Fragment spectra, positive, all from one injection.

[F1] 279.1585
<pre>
197.2204 = 0.02
149.0234 = 1.00 <C8H5O3+>
98.9047 = 0.01
97.9267 = 0.02
</pre>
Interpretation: Likely formula C16H22O4 ([M+H]+, ion C16H23O4+). (p = 0.77). Observed at 989 s.
Structure candidates for C16H22O4 [M+H]+, most likely first: 0.27 Dibutyl phthalate, CCCCOC(=O)c1ccccc1C(=O)OCCCC; 0.06 Diisobutyl phthalate, CC(C)COC(=O)c1ccccc1C(=O)OCC(C)C; 0.05 Octyl hydrogen phthalate, CCCCCCCCOC(=O)c1ccccc1C(=O)O; 0.62 something else

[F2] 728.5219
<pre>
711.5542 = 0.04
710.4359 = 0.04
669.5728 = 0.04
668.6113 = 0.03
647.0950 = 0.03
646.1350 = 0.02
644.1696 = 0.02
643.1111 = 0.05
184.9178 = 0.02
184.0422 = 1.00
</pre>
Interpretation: Tentative composition C40H75NO8P+. A better scan would help confirm this. Observed at 931 s.

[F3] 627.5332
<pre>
627.5352 = 0.37 <C41H71O4+ (precursor)>
341.3048 = 1.00 <C21H41O3+>
203.1793 = 0.21 <C15H23+>
133.1011 = 0.16 <C10H13+>
119.0854 = 0.24 <C9H11+>
109.1009 = 0.20 <C8H13+>
105.0697 = 0.17 <C8H9+>
95.0852 = 0.29 <C7H11+>
93.0695 = 0.14 <C7H9+>
91.0539 = 0.17 <C7H7+>
</pre>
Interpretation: Tentative composition C41H71O4+. Observed at 1040 s.

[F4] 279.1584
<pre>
262.1819 = 0.04
246.0220 = 0.02
218.8805 = 0.02
198.8627 = 0.02
180.8831 = 0.02
149.0233 = 1.00 <C8H5O3+>
130.1011 = 0.02
</pre>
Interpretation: Likely formula C16H22O4 ([M+H]+, ion C16H23O4+). (p = 0.89). Observed at 1073 s.
Structure candidates for C16H22O4 [M+H]+, most likely first: 0.29 Diisobutyl phthalate, CC(C)COC(=O)c1ccccc1C(=O)OCC(C)C; 0.07 Dibutyl phthalate, CCCCOC(=O)c1ccccc1C(=O)OCCCC; 0.05 Octyl hydrogen phthalate, CCCCCCCCOC(=O)c1ccccc1C(=O)O; 0.05 MEHP, CCCCC(CC)COC(=O)c1ccccc1C(=O)O; 0.54 something else

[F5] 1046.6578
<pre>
885.6132 = 0.45
884.6119 = 1.00 <C48H86NO13+>
</pre>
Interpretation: Tentative composition C52H97NNaO18+. Another ion of the same compound would help confirm this. (p = 0.69). Observed at 1077 s.

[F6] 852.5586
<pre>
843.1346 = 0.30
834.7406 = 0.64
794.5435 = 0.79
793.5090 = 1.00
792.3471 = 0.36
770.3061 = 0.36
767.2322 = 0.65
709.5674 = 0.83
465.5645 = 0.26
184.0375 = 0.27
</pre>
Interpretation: Tentative composition C43H83NO13P+. Another ion of the same compound would help confirm this. Some main peaks are unassigned, so the spectrum may be mixed. Observed at 922 s.

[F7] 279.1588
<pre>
262.1812 = 0.02
261.2201 = 0.02
231.9794 = 0.02
226.9548 = 0.02
176.9870 = 0.02
149.0232 = 1.00 <C8H5O3+>
137.1319 = 0.02
122.0936 = 0.02
95.0855 = 0.03
</pre>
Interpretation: [M+H]+ of C16H22O4; a weak lead is Dibutyl phthalate, CCCCOC(=O)c1ccccc1C(=O)OCCCC or something close to it. Class: Benzene and substituted derivatives. (p = 0.51). Observed at 913 s.
Structure candidates for C16H22O4 [M+H]+, most likely first: 0.51 Dibutyl phthalate, CCCCOC(=O)c1ccccc1C(=O)OCCCC; 0.07 Diisobutyl phthalate, CC(C)COC(=O)c1ccccc1C(=O)OCC(C)C; 0.05 MEHP, CCCCC(CC)COC(=O)c1ccccc1C(=O)O; 0.37 something else

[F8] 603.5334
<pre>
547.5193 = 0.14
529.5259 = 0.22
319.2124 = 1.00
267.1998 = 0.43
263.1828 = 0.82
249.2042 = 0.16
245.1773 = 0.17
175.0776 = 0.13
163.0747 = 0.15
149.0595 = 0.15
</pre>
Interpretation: Tentative composition C39H71O4+. A better scan would help confirm this. Observed at 1042 s.

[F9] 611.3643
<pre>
611.3661 = 0.02 <C40H52O3P+ (precursor)>
555.3027 = 0.24 <C36H44O3P+ loss of C4H8>
499.2401 = 1.00 <C32H36O3P+>
443.1772 = 0.13 <C28H28O3P+>
</pre>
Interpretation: Tentative composition C40H52O3P+. (p = 0.66). Observed at 997 s.
Structure candidates for C40H51O3P [M+H]+, most likely first: 0.10 CC(C)(C)c1ccc(OP(Oc2ccc(-c3ccccc3)cc2)Oc2ccc(C(C)(C)C)cc2C(C)(C)C)c(C(C)(C)C)c1 (in silico); 0.90 something else

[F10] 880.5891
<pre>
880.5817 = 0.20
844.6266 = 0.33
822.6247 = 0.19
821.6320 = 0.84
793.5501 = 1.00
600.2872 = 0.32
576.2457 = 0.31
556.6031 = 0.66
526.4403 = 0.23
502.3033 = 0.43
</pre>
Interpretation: Tentative composition C45H87NO13P+. A better scan would help confirm this. Observed at 1045 s.

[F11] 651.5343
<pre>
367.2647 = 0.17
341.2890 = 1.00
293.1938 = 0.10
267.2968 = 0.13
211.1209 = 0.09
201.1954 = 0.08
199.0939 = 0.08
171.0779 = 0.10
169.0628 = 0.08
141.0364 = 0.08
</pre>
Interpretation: Ion formula C43H71O4+; adduct and structure open. A better scan would help confirm this. Some main peaks are unassigned, so the spectrum may be mixed. Observed at 1010 s.

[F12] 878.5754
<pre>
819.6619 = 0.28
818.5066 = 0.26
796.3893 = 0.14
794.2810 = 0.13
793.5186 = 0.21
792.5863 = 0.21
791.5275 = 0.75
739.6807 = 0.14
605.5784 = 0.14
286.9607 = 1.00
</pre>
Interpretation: Tentative composition C45H85NO13P+. Another ion of the same compound would help confirm this. Observed at 937 s.

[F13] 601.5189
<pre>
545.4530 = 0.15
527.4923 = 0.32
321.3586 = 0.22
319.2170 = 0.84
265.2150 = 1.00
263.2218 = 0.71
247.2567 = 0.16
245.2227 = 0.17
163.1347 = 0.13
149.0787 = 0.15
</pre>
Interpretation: Tentative composition C39H69O4+. A better scan would help confirm this. Observed at 934 s.

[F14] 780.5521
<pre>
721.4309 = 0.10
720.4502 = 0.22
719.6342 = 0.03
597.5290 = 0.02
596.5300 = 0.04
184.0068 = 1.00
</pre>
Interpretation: Ion formula C44H79NO8P+; adduct and structure open. A better scan would help confirm this. (p = 0.94). Observed at 1044 s.

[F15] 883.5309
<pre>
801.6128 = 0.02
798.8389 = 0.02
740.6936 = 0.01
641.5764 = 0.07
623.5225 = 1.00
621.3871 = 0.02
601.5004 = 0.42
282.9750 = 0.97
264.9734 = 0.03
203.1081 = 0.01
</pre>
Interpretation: Tentative composition C47H80O13P+. A better scan would help confirm this. Observed at 936 s.

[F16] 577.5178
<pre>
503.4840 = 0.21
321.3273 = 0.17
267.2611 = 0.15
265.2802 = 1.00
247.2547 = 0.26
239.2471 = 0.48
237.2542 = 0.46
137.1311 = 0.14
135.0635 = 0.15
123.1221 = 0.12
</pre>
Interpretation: Tentative composition C37H69O4+. Observed at 1019 s.

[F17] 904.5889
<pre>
886.5547 = 0.13 <C47H83O13P+•>
847.0034 = 0.13
845.6454 = 0.33
844.5327 = 1.00 <C44H79NO12P+ loss of C3H8O>
821.5469 = 0.13
785.5109 = 0.15 <C46H74O8P+>
624.4468 = 0.19 <C35H62NO8+>
600.3578 = 0.26
526.3959 = 0.46 <C26H56NO9+>
502.2728 = 0.14
</pre>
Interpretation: Tentative composition C47H87NO13P+. (p = 0.59). Observed at 1040 s.

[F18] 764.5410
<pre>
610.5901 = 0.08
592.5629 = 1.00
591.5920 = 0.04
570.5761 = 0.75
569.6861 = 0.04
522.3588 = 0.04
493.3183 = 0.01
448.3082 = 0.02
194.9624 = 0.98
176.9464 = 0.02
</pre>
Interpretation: Tentative composition C40H79NO10P+. A better scan would help confirm this. Observed at 968 s.

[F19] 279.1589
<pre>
262.1808 = 0.03
220.9694 = 0.02
149.0233 = 1.00 <C8H5O3+>
120.9059 = 0.02
114.9584 = 0.02
</pre>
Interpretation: Likely formula C16H22O4 ([M+H]+, ion C16H23O4+). (p = 0.77). Observed at 954 s.
Structure candidates for C16H22O4 [M+H]+, most likely first: 0.27 Dibutyl phthalate, CCCCOC(=O)c1ccccc1C(=O)OCCCC; 0.06 Diisobutyl phthalate, CC(C)COC(=O)c1ccccc1C(=O)OCC(C)C; 0.06 Octyl hydrogen phthalate, CCCCCCCCOC(=O)c1ccccc1C(=O)O; 0.61 something else

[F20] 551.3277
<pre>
495.2660 = 0.15 <C30H40O4P+ loss of C4H8>
439.2032 = 1.00 <C26H32O4P+>
383.1408 = 0.27 <C22H24O4P+>
327.0776 = 0.03
</pre>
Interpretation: [M+H]+ of C34H47O4P; best candidate, uncertain: bis(2,4-ditert-butylphenyl) phenyl phosphate, CC(C)(C)c1ccc(OP(=O)(Oc2ccccc2)Oc2ccc(C(C)(C)C)cc2C(C)(C)C)c(C(C)(C)C)c1. Class: Organic phosphoric acids and derivatives. (p = 0.55). Observed at 920 s.
Structure candidates for C34H47O4P [M+H]+, most likely first: 0.55 bis(2,4-ditert-butylphenyl) phenyl phosphate, CC(C)(C)c1ccc(OP(=O)(Oc2ccccc2)Oc2ccc(C(C)(C)C)cc2C(C)(C)C)c(C(C)(C)C)c1; 0.45 something else

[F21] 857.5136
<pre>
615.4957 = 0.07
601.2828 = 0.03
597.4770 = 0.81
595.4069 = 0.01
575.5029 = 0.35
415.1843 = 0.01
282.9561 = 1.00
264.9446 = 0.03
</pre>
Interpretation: Ion formula C43H79NaO13P+; adduct and structure open. A better scan would help confirm this. (p = 0.94). Observed at 919 s.

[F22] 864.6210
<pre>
846.4163 = 0.04
806.6172 = 1.00 <C44H88NO9S+ loss of C2H2O2>
804.6879 = 0.01
779.6915 = 0.16
779.0075 = 0.04
722.9515 = 0.03
679.6917 = 0.02
643.5566 = 0.05
604.6782 = 0.12
603.6532 = 0.02
</pre>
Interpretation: Tentative composition C46H90NO11S+. A better scan would help confirm this. (p = 0.75). Observed at 1045 s.

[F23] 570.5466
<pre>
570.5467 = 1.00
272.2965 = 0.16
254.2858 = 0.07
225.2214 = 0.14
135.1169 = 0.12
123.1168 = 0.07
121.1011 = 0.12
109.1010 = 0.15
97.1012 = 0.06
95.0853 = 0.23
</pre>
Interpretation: By mass alone: 135.1169 C10H15+, 123.1168 C9H15+, 121.1011 C9H13+, 109.1010 C8H13+, 97.1012 C7H13+, 95.0853 C7H11+. Observed at 943 s.

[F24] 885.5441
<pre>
803.5483 = 0.03
643.4868 = 0.09
625.4802 = 0.93
623.2584 = 0.01
603.5210 = 0.41 <C35H71O7+>
601.3674 = 0.04
443.2964 = 0.02
282.9440 = 1.00
264.8967 = 0.02
</pre>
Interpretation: Tentative composition C45H83NaO13P+. A better scan would help confirm this. (p = 0.72). Observed at 1045 s.

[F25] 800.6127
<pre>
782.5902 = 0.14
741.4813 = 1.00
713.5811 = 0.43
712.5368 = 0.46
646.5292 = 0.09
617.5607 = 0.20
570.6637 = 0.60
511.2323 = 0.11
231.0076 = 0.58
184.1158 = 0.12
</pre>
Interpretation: Tentative composition C45H87NO8P+. A better scan would help confirm this. Observed at 968 s.

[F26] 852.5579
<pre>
792.5967 = 0.01
610.5076 = 0.08
592.5854 = 0.40
570.5505 = 0.38
283.9987 = 0.01
283.0010 = 1.00 <C11H8O7P+>
265.0991 = 0.02
</pre>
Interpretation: Tentative composition C43H83NO13P+. (p = 0.52). Observed at 944 s.

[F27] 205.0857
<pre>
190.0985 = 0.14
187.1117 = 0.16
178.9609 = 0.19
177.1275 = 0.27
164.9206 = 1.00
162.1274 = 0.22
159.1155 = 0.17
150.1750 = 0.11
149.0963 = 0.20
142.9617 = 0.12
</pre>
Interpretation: Reads as inorganic or metal-containing ion. A better scan would help confirm this. (p = 0.78). Observed at 951 s.

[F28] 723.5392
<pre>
723.5421 = 0.04 <C39H77N2NaO6P+ (precursor)>
664.4684 = 0.39 <C36H68NNaO6P+ loss of C3H9N>
540.4755 = 1.00
518.4938 = 0.03
500.4828 = 0.02
146.9819 = 0.12 <C2H5NaO4P+>
</pre>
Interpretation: A weak lead: SM 34:2;O2, C39H77N2O6P, [M+Na]+. (p = 0.55). Observed at 991 s.

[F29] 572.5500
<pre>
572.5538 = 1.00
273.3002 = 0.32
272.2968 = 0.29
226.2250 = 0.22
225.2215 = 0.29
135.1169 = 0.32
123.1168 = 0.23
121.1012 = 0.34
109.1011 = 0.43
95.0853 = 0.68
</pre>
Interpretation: By mass alone: 135.1169 C10H15+, 123.1168 C9H15+, 121.1012 C9H13+, 109.1011 C8H13+, 95.0853 C7H11+. Observed at 971 s.

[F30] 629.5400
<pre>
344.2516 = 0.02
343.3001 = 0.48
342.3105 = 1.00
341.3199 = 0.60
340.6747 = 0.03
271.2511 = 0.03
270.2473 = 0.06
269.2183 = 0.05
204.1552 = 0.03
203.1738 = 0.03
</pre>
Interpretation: Tentative composition C41H71O4+. What was isolated is the M+2 isotope of that ion. (p = 0.82). Observed at 1035 s.

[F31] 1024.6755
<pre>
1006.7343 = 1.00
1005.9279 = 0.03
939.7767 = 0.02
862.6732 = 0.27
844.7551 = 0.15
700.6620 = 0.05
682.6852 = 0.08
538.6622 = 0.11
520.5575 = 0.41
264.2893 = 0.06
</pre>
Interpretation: Tentative composition C52H98NO18+. A better scan would help confirm this. Some main peaks are unassigned, so the spectrum may be mixed. Observed at 1071 s.

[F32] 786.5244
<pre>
769.5558 = 0.09
768.3195 = 0.11
728.6790 = 0.10
727.5134 = 0.09
726.5527 = 0.16
645.6489 = 0.11
601.5671 = 0.53 <C37H78O3P+>
544.4058 = 0.26
198.9405 = 1.00
184.0701 = 0.18
</pre>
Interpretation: Tentative composition C40H78NNaO10P+. Another ion of the same compound would help confirm this. (p = 0.69). Observed at 981 s.

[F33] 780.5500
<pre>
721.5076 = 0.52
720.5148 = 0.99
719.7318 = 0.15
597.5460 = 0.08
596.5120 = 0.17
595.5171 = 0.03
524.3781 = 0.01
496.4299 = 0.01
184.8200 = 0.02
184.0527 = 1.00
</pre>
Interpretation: Tentative composition C44H79NO8P+. A better scan would help confirm this. Observed at 1067 s.

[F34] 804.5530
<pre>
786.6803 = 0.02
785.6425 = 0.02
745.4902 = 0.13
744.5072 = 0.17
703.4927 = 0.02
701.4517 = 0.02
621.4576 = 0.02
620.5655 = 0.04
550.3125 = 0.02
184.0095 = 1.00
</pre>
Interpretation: Tentative composition C46H79NO8P+. A better scan would help confirm this. Observed at 1006 s.

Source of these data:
Source: Homo sapiens
MS platform: LTQ Velos ETD
Sample: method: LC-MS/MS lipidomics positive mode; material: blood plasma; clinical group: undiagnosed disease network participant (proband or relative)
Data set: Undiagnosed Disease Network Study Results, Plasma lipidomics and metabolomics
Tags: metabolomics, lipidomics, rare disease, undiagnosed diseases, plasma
